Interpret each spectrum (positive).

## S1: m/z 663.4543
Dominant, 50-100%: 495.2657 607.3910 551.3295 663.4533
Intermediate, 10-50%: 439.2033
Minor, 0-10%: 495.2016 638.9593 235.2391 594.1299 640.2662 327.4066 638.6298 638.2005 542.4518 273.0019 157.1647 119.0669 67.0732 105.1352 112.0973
Ion formula C42H64O4P+; adduct and structure open. This scan alone may not settle the call. Retention time: 2854 s.

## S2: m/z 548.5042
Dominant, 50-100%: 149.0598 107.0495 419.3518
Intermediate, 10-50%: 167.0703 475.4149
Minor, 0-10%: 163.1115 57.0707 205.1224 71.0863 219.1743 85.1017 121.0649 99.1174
Assigned ions: 167.0703 C9H11O3+, 149.0598 C9H9O2+, 107.0495 C7H7O+, 57.0707 C4H9+. [M+NH4]+ of C35H62O3; probably Irganox 1076, CCCCCCCCCCCCCCCCCCOC(=O)CCc1cc(C(C)(C)C)c(O)c(C(C)(C)C)c1 or a near isomer. Confidence 0.73. Retention time: 2861 s.
Chance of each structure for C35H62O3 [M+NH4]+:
  Irganox 1076, CCCCCCCCCCCCCCCCCCOC(=O)CCc1cc(C(C)(C)C)c(O)c(C(C)(C)C)c1, p=0.73
  octadecyl 3-(2,3-ditert-butyl-4-hydroxyphenyl)propanoate, CCCCCCCCCCCCCCCCCCOC(=O)CCc1ccc(O)c(C(C)(C)C)c1C(C)(C)C, p=0.05
  none of these, p=0.22

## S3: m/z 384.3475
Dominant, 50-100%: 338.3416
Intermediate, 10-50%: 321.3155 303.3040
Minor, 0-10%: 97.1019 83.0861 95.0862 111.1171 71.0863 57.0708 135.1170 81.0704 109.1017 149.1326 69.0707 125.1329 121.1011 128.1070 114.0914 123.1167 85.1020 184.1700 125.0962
Peaks explained: 111.1171 C8H15+, 97.1019 C7H13+, 95.0862 C7H11+, 83.0861 C6H11+. Ion formula C23H46NO3+; adduct and structure open. Retention time: 2909 s.

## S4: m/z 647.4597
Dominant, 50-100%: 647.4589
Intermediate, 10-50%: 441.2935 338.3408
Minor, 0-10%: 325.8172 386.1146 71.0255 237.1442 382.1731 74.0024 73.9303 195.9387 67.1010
[M+H]+ of C42H63O3P, probably Irgafos 168, CC(C)(C)c1ccc(OP(Oc2ccc(C(C)(C)C)cc2C(C)(C)C)Oc2ccc(C(C)(C)C)cc2C(C)(C)C)c(C(C)(C)C)c1. Retention time: 2972 s.

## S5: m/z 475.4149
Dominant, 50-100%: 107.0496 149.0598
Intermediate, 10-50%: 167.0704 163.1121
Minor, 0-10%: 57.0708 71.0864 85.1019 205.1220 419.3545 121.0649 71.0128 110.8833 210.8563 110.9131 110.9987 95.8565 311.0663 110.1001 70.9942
Assigned ions: 167.0704 C9H11O3+, 149.0598 C9H9O2+, 107.0496 C7H7O+. [M+H]+ of C31H54O3; probably octadecyl 3-(3-tert-butyl-4-hydroxyphenyl)propanoate, CCCCCCCCCCCCCCCCCCOC(=O)CCc1ccc(O)c(C(C)(C)C)c1 or a near isomer. Likely class: Fatty Acyls. Confidence 0.71. Retention time: 2855 s.
Chance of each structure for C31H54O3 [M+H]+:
  octadecyl 3-(3-tert-butyl-4-hydroxyphenyl)propanoate, CCCCCCCCCCCCCCCCCCOC(=O)CCc1ccc(O)c(C(C)(C)C)c1, p=0.71
  tetradecyl 3-(3,5-ditert-butyl-4-hydroxyphenyl)propanoate, CCCCCCCCCCCCCCOC(=O)CCc1cc(C(C)(C)C)c(O)c(C(C)(C)C)c1, p=0.04
  none of these, p=0.25

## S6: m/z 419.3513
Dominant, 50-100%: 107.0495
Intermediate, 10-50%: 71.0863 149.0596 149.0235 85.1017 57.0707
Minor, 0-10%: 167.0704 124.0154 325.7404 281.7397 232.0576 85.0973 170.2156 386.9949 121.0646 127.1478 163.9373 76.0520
Main product ions: 149.0596 C9H9O2+, 107.0495 C7H7O+, 71.0863 C5H11+. Likely formula C27H46O3 ([M+H]+, ion C27H47O3+). Confidence 0.97. Retention time: 2998 s.
Chance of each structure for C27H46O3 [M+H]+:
  octadecyl 3-(4-hydroxyphenyl)propanoate, CCCCCCCCCCCCCCCCCCOC(=O)CCc1ccc(O)cc1, p=0.29
  none of these, p=0.71

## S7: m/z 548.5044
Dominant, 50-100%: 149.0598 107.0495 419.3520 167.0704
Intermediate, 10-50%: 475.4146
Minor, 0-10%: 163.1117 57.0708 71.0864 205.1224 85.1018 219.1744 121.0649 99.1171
Fragments: 167.0704 C9H11O3+, 163.1117 C11H15O+, 149.0598 C9H9O2+, 107.0495 C7H7O+, 71.0864 C5H11+, 57.0708 C4H9+. [M+NH4]+ of C35H62O3; probably Irganox 1076, CCCCCCCCCCCCCCCCCCOC(=O)CCc1cc(C(C)(C)C)c(O)c(C(C)(C)C)c1 or a near isomer. Likely class: Fatty Acyls. Confidence 0.73. Retention time: 2962 s.
Chance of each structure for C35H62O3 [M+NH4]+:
  Irganox 1076, CCCCCCCCCCCCCCCCCCOC(=O)CCc1cc(C(C)(C)C)c(O)c(C(C)(C)C)c1, p=0.73
  octadecyl 3-(2,3-ditert-butyl-4-hydroxyphenyl)propanoate, CCCCCCCCCCCCCCCCCCOC(=O)CCc1ccc(O)c(C(C)(C)C)c1C(C)(C)C, p=0.05
  none of these, p=0.22

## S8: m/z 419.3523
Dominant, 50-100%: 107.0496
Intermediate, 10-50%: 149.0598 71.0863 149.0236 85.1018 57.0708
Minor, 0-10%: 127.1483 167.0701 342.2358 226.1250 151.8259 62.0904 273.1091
Peaks explained: 149.0598 C9H9O2+, 127.1483 C9H19+, 107.0496 C7H7O+, 85.1018 C6H13+, 71.0863 C5H11+, 57.0708 C4H9+. Likely formula C27H46O3 ([M+H]+, ion C27H47O3+). Likely class: Fatty Acyls. Confidence 0.99. Retention time: 2949 s.
Chance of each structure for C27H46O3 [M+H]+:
  octadecyl 3-(4-hydroxyphenyl)propanoate, CCCCCCCCCCCCCCCCCCOC(=O)CCc1ccc(O)cc1, p=0.29
  none of these, p=0.71

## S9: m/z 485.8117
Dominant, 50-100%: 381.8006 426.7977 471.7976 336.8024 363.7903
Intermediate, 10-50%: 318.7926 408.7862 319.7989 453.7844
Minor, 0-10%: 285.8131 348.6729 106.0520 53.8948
Reads as inorganic or metal-containing ion. Confidence 0.80. Retention time: 2913 s.

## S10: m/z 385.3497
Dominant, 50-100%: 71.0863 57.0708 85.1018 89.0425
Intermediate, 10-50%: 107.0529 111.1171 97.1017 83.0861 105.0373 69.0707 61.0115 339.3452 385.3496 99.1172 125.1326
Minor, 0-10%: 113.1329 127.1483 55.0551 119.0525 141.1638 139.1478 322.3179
Mass differences fit CH2O2 to 339.3452. Small ions: 111.1171 C8H15+, 97.1017 C7H13+, 85.1018 C6H13+, 83.0861 C6H11+, 71.0863 C5H11+. Retention time: 2994 s.

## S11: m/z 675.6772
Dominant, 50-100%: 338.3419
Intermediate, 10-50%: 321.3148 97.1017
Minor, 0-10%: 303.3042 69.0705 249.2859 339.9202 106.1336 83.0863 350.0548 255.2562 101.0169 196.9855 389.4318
Ion formula probably C44H87N2O2+. This spectrum alone may not be enough to confirm it. Retention time: 2920 s.

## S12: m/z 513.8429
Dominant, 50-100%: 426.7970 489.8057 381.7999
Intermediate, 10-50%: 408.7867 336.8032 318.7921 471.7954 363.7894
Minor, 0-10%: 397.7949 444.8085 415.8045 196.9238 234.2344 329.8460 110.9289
Reads as inorganic or metal-containing ion. Confidence 0.80. Retention time: 2932 s.

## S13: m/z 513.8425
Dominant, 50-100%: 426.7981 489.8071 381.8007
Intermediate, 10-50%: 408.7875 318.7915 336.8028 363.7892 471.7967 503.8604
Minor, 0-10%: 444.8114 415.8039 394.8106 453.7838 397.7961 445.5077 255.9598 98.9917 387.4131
Reads as inorganic or metal-containing ion. Confidence 0.80. Retention time: 2986 s.

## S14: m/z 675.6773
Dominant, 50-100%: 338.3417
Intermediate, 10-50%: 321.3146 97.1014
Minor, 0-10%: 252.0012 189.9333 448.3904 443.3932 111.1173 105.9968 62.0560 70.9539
Ion formula C44H87N2O2+; adduct and structure open. This scan alone may not settle the call. Retention time: 2972 s.

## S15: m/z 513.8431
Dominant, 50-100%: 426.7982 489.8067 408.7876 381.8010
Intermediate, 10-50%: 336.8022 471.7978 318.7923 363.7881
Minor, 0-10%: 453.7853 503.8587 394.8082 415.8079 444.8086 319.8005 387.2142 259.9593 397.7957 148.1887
Reads as inorganic or metal-containing ion. Confidence 0.80. Retention time: 2909 s.

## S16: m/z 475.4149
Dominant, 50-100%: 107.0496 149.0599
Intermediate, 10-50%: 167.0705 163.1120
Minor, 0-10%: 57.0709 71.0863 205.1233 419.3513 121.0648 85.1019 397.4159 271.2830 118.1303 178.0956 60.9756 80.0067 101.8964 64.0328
Assigned ions: 149.0599 C9H9O2+, 107.0496 C7H7O+. [M+H]+ of C31H54O3; probably octadecyl 3-(3-tert-butyl-4-hydroxyphenyl)propanoate, CCCCCCCCCCCCCCCCCCOC(=O)CCc1ccc(O)c(C(C)(C)C)c1 or a near isomer. Likely class: Fatty Acyls. Confidence 0.71. Retention time: 2979 s.
Chance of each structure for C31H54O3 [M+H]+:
  octadecyl 3-(3-tert-butyl-4-hydroxyphenyl)propanoate, CCCCCCCCCCCCCCCCCCOC(=O)CCc1ccc(O)c(C(C)(C)C)c1, p=0.71
  tetradecyl 3-(3,5-ditert-butyl-4-hydroxyphenyl)propanoate, CCCCCCCCCCCCCCOC(=O)CCc1cc(C(C)(C)C)c(O)c(C(C)(C)C)c1, p=0.04
  none of these, p=0.25

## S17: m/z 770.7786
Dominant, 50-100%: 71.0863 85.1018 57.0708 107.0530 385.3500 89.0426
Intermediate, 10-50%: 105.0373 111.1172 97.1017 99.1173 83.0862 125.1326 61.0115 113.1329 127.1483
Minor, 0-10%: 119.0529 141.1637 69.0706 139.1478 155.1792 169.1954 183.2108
Small ions: 111.1172 C8H15+, 99.1173 C7H15+, 97.1017 C7H13+, 85.1018 C6H13+, 71.0863 C5H11+. Retention time: 2987 s.

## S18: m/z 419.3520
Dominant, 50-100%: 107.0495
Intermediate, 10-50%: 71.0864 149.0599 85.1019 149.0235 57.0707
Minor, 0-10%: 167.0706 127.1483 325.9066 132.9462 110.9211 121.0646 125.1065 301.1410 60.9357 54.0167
Assigned ions: 149.0599 C9H9O2+, 107.0495 C7H7O+, 71.0864 C5H11+. Likely formula C27H46O3 ([M+H]+, ion C27H47O3+). Likely class: Fatty Acyls. Confidence 0.99. Retention time: 2840 s.
Chance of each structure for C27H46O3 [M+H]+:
  octadecyl 3-(4-hydroxyphenyl)propanoate, CCCCCCCCCCCCCCCCCCOC(=O)CCc1ccc(O)cc1, p=0.29
  none of these, p=0.71

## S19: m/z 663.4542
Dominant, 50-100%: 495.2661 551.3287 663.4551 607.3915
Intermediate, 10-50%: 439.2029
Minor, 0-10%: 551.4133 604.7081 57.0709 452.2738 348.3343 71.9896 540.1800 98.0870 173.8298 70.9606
[M+H]+ of C42H63O4P, probably Tris(2,4-di-tert-butylphenyl)phosphate, CC(C)(C)c1ccc(OP(=O)(Oc2ccc(C(C)(C)C)cc2C(C)(C)C)Oc2ccc(C(C)(C)C)cc2C(C)(C)C)c(C(C)(C)C)c1. Retention time: 3000 s.

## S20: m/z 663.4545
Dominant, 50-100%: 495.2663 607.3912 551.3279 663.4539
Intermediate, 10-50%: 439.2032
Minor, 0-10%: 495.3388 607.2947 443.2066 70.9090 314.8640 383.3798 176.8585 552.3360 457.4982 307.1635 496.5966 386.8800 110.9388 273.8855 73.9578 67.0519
Ion formula probably C42H64O4P+. This spectrum alone may not be enough to confirm it. Retention time: 2885 s.

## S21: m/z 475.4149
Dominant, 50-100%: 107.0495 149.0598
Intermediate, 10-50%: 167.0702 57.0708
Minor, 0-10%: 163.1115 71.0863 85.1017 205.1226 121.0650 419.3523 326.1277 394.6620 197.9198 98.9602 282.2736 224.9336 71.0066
Fragments: 167.0702 C9H11O3+, 149.0598 C9H9O2+, 107.0495 C7H7O+, 57.0708 C4H9+. [M+H]+ of C31H54O3; probably octadecyl 3-(3-tert-butyl-4-hydroxyphenyl)propanoate, CCCCCCCCCCCCCCCCCCOC(=O)CCc1ccc(O)c(C(C)(C)C)c1 or a near isomer. Confidence 0.71. Retention time: 2932 s.
Chance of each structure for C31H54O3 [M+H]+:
  octadecyl 3-(3-tert-butyl-4-hydroxyphenyl)propanoate, CCCCCCCCCCCCCCCCCCOC(=O)CCc1ccc(O)c(C(C)(C)C)c1, p=0.71
  tetradecyl 3-(3,5-ditert-butyl-4-hydroxyphenyl)propanoate, CCCCCCCCCCCCCCOC(=O)CCc1cc(C(C)(C)C)c(O)c(C(C)(C)C)c1, p=0.04
  none of these, p=0.25

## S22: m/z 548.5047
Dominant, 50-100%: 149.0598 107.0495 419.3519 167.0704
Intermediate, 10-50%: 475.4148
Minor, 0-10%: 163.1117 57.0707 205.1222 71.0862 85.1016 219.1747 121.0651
Fragments: 167.0704 C9H11O3+, 149.0598 C9H9O2+, 107.0495 C7H7O+. [M+NH4]+ of C35H62O3; probably Irganox 1076, CCCCCCCCCCCCCCCCCCOC(=O)CCc1cc(C(C)(C)C)c(O)c(C(C)(C)C)c1 or a near isomer. Likely class: Fatty Acyls. Confidence 0.73. Retention time: 2915 s.
Chance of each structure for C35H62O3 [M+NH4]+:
  Irganox 1076, CCCCCCCCCCCCCCCCCCOC(=O)CCc1cc(C(C)(C)C)c(O)c(C(C)(C)C)c1, p=0.73
  octadecyl 3-(2,3-ditert-butyl-4-hydroxyphenyl)propanoate, CCCCCCCCCCCCCCCCCCOC(=O)CCc1ccc(O)c(C(C)(C)C)c1C(C)(C)C, p=0.05
  none of these, p=0.22

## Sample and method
Sample origin: Natronolimnobius innermongolicus
Acquired on: Q Exactive
Strain: JCM 12255
Material: archaeal cells, intact polar lipids
Study: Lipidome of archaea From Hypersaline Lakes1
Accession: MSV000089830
